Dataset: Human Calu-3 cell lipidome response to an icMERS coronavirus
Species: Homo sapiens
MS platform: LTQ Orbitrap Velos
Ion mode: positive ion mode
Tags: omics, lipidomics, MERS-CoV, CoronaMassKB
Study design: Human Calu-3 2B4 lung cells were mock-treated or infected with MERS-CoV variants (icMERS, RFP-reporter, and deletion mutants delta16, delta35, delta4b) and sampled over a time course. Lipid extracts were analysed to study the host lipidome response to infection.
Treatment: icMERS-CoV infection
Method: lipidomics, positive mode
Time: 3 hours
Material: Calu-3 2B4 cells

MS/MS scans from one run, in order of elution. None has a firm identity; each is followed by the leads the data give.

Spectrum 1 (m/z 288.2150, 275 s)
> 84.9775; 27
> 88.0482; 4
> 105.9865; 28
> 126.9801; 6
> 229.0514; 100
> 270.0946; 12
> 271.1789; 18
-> The ion is C15H30NO4+. This scan alone may not settle the call. Some main peaks are unassigned, so the spectrum may be mixed.

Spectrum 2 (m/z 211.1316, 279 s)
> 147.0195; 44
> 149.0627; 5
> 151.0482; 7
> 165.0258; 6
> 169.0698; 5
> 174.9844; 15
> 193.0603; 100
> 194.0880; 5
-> The ion is C12H19O3+. This scan alone may not settle the call. Some main peaks are unassigned, so the spectrum may be mixed.

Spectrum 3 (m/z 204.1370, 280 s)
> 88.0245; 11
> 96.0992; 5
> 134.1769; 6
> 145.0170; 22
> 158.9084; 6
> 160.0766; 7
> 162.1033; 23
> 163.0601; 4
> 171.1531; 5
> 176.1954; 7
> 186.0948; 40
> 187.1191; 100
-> Tentative composition C13H18NO+. This scan alone may not settle the call. Some main peaks are unassigned, so the spectrum may be mixed.

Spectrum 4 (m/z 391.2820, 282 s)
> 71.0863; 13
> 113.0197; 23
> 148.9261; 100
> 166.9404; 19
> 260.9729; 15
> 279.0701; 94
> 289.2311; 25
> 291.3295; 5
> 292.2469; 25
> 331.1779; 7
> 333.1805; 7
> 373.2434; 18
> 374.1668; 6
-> Tentative composition C24H39O4+. This scan alone may not settle the call. Some main peaks are unassigned, so the spectrum may be mixed.

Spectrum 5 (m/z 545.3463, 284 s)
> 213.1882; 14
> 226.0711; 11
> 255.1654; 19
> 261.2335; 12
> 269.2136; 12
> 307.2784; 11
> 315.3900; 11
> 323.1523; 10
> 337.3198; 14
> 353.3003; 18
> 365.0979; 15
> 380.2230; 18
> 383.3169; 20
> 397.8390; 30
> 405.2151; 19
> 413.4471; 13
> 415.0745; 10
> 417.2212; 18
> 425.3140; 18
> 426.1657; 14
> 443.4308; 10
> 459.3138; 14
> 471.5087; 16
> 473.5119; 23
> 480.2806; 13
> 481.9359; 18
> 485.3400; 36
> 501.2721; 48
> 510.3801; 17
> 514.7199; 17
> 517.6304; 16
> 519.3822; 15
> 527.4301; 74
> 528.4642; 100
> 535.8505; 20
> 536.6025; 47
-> Tentative composition C31H50N2O4P+. Another ion of the same compound would help confirm this. Some main peaks are unassigned, so the spectrum may be mixed.

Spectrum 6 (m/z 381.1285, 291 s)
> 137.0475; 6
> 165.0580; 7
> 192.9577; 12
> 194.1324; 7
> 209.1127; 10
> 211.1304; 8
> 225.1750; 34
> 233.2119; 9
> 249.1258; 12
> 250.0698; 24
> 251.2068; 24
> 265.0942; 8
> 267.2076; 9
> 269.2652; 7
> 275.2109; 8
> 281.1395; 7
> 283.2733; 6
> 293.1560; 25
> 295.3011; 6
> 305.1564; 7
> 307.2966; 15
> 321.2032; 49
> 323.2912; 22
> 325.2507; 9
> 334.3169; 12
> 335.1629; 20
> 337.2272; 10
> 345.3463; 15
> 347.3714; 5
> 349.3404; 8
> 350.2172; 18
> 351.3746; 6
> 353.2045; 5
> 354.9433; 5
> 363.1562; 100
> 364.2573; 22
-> Tentative composition C20H22NaO6+. This scan alone may not settle the call. Some main peaks are unassigned, so the spectrum may be mixed.

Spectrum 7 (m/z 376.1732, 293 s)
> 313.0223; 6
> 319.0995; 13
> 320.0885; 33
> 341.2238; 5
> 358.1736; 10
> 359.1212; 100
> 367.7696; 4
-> Tentative composition C20H26NO6+. This scan alone may not settle the call. Some main peaks are unassigned, so the spectrum may be mixed.

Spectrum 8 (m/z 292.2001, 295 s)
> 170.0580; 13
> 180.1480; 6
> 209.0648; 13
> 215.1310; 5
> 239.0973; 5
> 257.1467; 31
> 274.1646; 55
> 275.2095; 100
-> The ion is C16H26N3O2+. This scan alone may not settle the call. Some main peaks are unassigned, so the spectrum may be mixed.
